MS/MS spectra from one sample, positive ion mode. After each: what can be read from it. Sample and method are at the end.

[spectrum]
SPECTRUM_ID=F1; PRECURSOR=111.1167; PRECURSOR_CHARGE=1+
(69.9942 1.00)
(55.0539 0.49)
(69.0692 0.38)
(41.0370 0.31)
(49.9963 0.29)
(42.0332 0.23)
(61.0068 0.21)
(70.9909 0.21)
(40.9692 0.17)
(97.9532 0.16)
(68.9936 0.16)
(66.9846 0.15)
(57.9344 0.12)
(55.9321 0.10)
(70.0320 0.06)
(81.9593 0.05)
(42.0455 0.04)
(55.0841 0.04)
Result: Tentative composition C8H15+. Much of the strong signal is not assigned to this ion. Elutes at 147 s.

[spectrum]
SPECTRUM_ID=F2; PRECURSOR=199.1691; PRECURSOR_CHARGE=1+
(69.0686 1.00) C5H9+
(111.1169 0.78) C8H15+
(199.1703 0.23) C12H23O2+ (precursor)
(55.0533 0.22) C4H7+
(127.0045 0.21)
(84.9966 0.20)
(126.0218 0.16)
(71.0486 0.16) C4H7O+
(158.0004 0.12)
(121.0279 0.08)
(149.0590 0.06)
(157.1008 0.06)
(88.9515 0.05)
(117.0231 0.04)
(69.0959 0.04)
(92.9445 0.04)
(43.0523 0.03)
Result: Composition C12H23O2+; not identified further. A better scan would help confirm this. Confidence 0.98. Elutes at 148 s.
Chance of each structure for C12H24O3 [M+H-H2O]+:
CC(C)C(=O)OCC(C)(C)C(O)C(C)C, p=0.10
none of these, p=0.90

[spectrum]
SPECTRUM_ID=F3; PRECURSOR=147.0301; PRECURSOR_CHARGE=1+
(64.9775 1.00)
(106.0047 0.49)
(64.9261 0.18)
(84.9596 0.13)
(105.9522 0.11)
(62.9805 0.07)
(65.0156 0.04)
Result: Likely inorganic or metal-containing ion. Confidence 0.80. Elutes at 154 s.

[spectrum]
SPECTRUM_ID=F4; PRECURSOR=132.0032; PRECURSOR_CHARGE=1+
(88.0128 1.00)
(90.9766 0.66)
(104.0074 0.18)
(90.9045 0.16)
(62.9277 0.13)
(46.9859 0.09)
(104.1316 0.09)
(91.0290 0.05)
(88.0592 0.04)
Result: Reads as salt cluster ion (C3H4NO2Na2+). A better scan would help confirm this. Confidence 0.94. Elutes at 155 s.

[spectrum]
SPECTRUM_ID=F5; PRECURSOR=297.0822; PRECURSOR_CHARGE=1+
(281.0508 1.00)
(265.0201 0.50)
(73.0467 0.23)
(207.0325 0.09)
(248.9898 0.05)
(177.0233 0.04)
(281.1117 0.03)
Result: Likely siloxane background ion. Confidence 0.95. Elutes at 159 s.

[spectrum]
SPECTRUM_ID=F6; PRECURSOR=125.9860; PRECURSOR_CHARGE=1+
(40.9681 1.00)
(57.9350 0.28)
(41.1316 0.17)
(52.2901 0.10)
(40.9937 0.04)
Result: Likely inorganic or metal-containing ion. A better scan would help confirm this. Confidence 0.62. Elutes at 164 s.

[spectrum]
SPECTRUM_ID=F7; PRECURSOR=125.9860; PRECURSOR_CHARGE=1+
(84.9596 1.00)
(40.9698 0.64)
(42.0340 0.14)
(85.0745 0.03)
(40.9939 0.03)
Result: Likely inorganic or metal-containing ion. Confidence 0.80. Elutes at 168 s.

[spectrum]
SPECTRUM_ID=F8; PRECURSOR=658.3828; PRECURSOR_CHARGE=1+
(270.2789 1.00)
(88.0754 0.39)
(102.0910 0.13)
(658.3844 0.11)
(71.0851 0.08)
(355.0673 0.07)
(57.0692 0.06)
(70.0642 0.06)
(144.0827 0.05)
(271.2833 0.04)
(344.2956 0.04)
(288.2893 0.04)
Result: Small ions: 88.0754 C4H10NO+, 71.0851 C5H11+, 70.0642 C4H8N+, 57.0692 C4H9+. Elutes at 170 s.

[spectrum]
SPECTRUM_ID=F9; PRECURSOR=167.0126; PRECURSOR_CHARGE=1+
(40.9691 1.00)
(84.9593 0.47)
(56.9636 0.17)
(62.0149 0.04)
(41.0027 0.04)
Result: Likely inorganic or metal-containing ion. Confidence 0.80. Elutes at 176 s.

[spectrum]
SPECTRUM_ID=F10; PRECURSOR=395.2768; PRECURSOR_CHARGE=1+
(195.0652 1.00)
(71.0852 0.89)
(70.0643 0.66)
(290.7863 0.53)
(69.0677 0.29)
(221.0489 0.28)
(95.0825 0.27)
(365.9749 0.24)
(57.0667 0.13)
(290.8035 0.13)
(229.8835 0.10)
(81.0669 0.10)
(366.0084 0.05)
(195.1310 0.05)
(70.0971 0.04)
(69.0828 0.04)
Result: Small ions: 71.0852 C5H11+, 70.0643 C4H8N+. Elutes at 189 s.

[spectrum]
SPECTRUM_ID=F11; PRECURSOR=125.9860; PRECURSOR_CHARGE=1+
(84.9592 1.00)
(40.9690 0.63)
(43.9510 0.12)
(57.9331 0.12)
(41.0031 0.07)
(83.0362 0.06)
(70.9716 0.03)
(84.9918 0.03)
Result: Likely inorganic or metal-containing ion. A better scan would help confirm this. Confidence 0.76. Elutes at 197 s.

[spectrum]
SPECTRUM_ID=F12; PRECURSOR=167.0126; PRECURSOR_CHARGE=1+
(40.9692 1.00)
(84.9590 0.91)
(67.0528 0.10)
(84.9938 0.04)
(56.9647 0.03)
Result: Likely inorganic or metal-containing ion. Confidence 0.80. Elutes at 200 s.

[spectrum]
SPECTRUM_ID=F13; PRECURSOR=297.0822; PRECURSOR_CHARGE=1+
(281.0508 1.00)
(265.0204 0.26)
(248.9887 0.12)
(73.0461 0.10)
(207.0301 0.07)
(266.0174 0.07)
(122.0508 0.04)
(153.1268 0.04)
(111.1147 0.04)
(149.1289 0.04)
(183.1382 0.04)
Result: Likely siloxane background ion. Confidence 0.95. Elutes at 210 s.

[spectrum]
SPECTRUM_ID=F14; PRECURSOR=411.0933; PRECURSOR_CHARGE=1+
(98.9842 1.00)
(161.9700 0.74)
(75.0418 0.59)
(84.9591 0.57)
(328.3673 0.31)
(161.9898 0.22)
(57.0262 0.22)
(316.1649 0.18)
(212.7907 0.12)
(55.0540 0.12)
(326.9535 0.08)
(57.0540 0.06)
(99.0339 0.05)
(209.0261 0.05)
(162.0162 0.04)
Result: Likely siloxane background ion. A better scan would help confirm this. Confidence 0.93. Elutes at 211 s.

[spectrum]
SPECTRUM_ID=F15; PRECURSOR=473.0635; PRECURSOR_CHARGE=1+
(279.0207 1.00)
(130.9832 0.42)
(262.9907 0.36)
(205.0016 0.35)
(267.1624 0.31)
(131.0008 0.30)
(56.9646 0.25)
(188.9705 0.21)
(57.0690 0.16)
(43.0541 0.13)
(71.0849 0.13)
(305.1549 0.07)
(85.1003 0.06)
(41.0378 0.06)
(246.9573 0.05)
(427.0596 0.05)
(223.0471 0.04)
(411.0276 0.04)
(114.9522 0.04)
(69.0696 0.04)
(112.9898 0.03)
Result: Small ions: 85.1003 C6H13+, 71.0849 C5H11+, 57.0690 C4H9+, 43.0541 C3H7+, 41.0378 C3H5+. Elutes at 211 s.

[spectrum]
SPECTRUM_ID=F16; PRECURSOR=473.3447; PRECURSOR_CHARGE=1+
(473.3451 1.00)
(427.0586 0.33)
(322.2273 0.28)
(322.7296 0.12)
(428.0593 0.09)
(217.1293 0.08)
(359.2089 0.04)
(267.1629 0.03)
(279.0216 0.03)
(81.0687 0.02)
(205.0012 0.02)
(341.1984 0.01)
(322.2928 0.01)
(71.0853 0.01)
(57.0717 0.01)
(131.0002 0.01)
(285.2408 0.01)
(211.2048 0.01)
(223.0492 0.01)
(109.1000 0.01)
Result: Tentative composition C24H50NaO7+. This ion alone may not settle the call. Elutes at 211 s.

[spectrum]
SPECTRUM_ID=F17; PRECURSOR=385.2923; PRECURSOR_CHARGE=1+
(43.0172 1.00) C2H3O+
(189.0423 0.89)
(68.0225 0.52)
(199.0908 0.28)
(145.1844 0.16)
(68.0452 0.10)
(45.0531 0.08)
(43.0483 0.06)
(290.9856 0.05)
(189.1079 0.03)
Result: Likely 3,6,9,12-Tetraoxatetracosan-1-ol, CCCCCCCCCCCCOCCOCCOCCOCCO or a close isomer (C20H42O5, [M+Na]+). Likely class: Organooxygen compounds. This ion alone may not settle the call. Confidence 0.74. Elutes at 219 s.

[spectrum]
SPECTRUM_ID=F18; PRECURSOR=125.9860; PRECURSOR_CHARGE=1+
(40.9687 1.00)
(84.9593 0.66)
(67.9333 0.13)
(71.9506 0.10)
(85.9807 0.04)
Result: Likely inorganic or metal-containing ion. Confidence 0.80. Elutes at 223 s.

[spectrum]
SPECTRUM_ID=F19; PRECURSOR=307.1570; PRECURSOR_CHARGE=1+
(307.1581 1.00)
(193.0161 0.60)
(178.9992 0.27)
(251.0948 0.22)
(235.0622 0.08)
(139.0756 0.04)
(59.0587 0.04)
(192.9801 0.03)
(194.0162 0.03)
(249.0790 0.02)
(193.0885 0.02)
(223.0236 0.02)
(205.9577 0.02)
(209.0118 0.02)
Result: Formula candidates: C14H27O5S+ (score 0.66, explains 62%); C17H24ClN2O+ (score 0.13, explains 54%). The first would be C14H26O5S as [M+H]+. If C14H27O5S+: fragment formulas: 251.0948 C10H19O5S+, 235.0622 C9H15O5S+, 193.0161 C6H9O5S+, 178.9992 C5H7O5S+, 139.0756 C8H11O2+. Losses from the precursor: C4H8 to 251.0948. Elutes at 231 s.

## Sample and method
Sample metadata: run type: blank
Data set: Thapsia Chemical Defense
MassIVE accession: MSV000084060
